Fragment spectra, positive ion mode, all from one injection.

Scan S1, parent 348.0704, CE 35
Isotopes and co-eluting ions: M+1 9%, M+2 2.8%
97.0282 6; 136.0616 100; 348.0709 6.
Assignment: Tentatively adenosine 5'-monophosphate, Nc1ncnc2c1ncn2C1OC(COP(=O)(O)O)C(O)C1O or a related isomer (C10H14N5O7P, [M+H]+). This scan alone may not settle the call. Estimated probability 0.54. tR 107 s.
Structure candidates, most likely first: adenosine 5'-monophosphate, Nc1ncnc2c1ncn2C1OC(COP(=O)(O)O)C(O)C1O as [M+H]+ (35%); 2'-Adenylic acid, Nc1ncnc2c1ncn2C1OC(CO)C(O)C1OP(=O)(O)O as [M+H]+ (7%); 3'-AMP, Nc1ncnc2c1ncn2C1OC(CO)C(OP(=O)(O)O)C1O as [M+H]+ (4%); Nc1ncnc2c1ncn2C1OC(CO)C(O[P+](O)(O)O)C1O as [M]+ (3%); Alpha-adenosine monophosphate, Nc1ncnc2ncn(C3OC(COP(=O)(O)O)C(O)C3O)c12 as [M+H]+ (3%); something else (48%)
Peak formulas, by exact mass: 348.0709: C10H15N5O7P+ (precursor); 136.0616: C5H6N5+; 97.0282: C5H5O2+

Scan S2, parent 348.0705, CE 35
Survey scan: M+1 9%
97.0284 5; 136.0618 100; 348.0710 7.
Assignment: Tentatively adenosine 5'-monophosphate, Nc1ncnc2c1ncn2C1OC(COP(=O)(O)O)C(O)C1O or a related isomer (C10H14N5O7P, [M+H]+). This scan alone may not settle the call. Estimated probability 0.57. tR 110 s.
Structure candidates, most likely first: adenosine 5'-monophosphate, Nc1ncnc2c1ncn2C1OC(COP(=O)(O)O)C(O)C1O as [M+H]+ (37%); 2'-Adenylic acid, Nc1ncnc2c1ncn2C1OC(CO)C(O)C1OP(=O)(O)O as [M+H]+ (7%); 3'-AMP, Nc1ncnc2c1ncn2C1OC(CO)C(OP(=O)(O)O)C1O as [M+H]+ (4%); Alpha-adenosine monophosphate, Nc1ncnc2ncn(C3OC(COP(=O)(O)O)C(O)C3O)c12 as [M+H]+ (4%); Nc1ncnc2c1ncn2C1OC(CO)C(O[P+](O)(O)O)C1O as [M]+ (3%); something else (45%)
Peak formulas, by exact mass: 348.0710: C10H15N5O7P+ (precursor); 136.0618: C5H6N5+; 97.0284: C5H5O2+

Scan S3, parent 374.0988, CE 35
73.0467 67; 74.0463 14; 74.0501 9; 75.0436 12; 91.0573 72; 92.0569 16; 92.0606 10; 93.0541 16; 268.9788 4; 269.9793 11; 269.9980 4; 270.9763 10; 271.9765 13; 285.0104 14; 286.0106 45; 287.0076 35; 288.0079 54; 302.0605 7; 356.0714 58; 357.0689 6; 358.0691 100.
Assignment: Fragments with one fitting formula: 93.0541 C3H9O3+, 75.0436 C3H7O2+. tR 114 s.

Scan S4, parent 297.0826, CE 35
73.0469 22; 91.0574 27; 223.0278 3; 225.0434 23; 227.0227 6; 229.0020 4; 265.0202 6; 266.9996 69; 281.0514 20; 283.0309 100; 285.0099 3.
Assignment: Reads as siloxane background ion. Estimated probability 0.95. tR 116 s.

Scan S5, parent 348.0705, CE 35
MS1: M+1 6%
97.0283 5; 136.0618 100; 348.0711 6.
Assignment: Likely adenosine 5'-monophosphate, Nc1ncnc2c1ncn2C1OC(COP(=O)(O)O)C(O)C1O or a close isomer (C10H14N5O7P, [M+H]+). Estimated probability 0.80. tR 117 s.
Structure candidates, most likely first: adenosine 5'-monophosphate, Nc1ncnc2c1ncn2C1OC(COP(=O)(O)O)C(O)C1O as [M+H]+ (38%); 2'-Adenylic acid, Nc1ncnc2c1ncn2C1OC(CO)C(O)C1OP(=O)(O)O as [M+H]+ (7%); 3'-AMP, Nc1ncnc2c1ncn2C1OC(CO)C(OP(=O)(O)O)C1O as [M+H]+ (4%); Nc1ncnc2c1ncn2C1OC(CO)C(O[P+](O)(O)O)C1O as [M]+ (3%); Alpha-adenosine monophosphate, Nc1ncnc2ncn(C3OC(COP(=O)(O)O)C(O)C3O)c12 as [M+H]+ (3%); something else (45%)
Peak formulas, by exact mass: 348.0711: C10H15N5O7P+ (precursor); 136.0618: C5H6N5+; 97.0283: C5H5O2+

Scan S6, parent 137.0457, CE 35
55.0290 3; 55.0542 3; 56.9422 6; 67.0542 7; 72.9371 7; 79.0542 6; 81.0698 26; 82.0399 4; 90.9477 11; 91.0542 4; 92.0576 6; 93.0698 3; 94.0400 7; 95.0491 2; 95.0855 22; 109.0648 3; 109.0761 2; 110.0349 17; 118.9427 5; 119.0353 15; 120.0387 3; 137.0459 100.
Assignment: [M+H]+ of C5H4N4O, probably Hypoxanthine, Oc1ncnc2nc[nH]c12. The spectrum may be mixed. tR 120 s.

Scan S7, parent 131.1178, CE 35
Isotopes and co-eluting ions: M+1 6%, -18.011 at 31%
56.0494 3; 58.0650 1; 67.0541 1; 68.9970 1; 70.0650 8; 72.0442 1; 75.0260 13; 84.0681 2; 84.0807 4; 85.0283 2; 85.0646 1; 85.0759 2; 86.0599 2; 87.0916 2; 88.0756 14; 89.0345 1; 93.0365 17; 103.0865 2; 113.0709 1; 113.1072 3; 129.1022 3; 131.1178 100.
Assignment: Ion formula C6H15N2O+; adduct and structure open. Possibly formed in the source. Estimated probability 1.00. tR 121 s.
Peak formulas, by exact mass: 131.1178: C6H15N2O+ (precursor); 113.1072: C6H13N2+ loss of H2O; 103.0865: C4H11N2O+ loss of C2H4; 88.0756: C4H10NO+ loss of C2H5N; 87.0916: C4H11N2+ loss of C2H4O; 86.0599: C4H8NO+ loss of C2H7N; 85.0759: C4H9N2+ loss of C2H6O; 85.0646: C5H9O+ loss of CH6N2; 84.0807: C5H10N+ loss of CH5NO; 72.0442: C3H6NO+ loss of C3H9N; 70.0650: C4H8N+ loss of C2H7NO; 67.0541: C5H7+ loss of CH8N2O; 58.0650: C3H8N+ loss of C3H7NO; 56.0494: C3H6N+ loss of C3H9NO

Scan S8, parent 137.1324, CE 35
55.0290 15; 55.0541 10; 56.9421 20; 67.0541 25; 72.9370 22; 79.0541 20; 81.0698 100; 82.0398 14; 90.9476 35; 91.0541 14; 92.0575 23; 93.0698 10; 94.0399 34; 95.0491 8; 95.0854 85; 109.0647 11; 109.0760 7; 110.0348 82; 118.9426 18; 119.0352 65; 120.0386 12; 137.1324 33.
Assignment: Ion formula C10H17+; adduct and structure open. The spectrum may be mixed. tR 122 s.

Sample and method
Sample origin: Homo sapiens
MS platform: Thermo Orbitrap Fusion Lumos Tribrid
Study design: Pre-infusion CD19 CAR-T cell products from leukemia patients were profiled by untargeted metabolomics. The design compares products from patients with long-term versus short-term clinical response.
Method: reversed-phase positive mode
Material: pre-infusion CD19 CAR-T cells
Clinical group: leukemia
Sample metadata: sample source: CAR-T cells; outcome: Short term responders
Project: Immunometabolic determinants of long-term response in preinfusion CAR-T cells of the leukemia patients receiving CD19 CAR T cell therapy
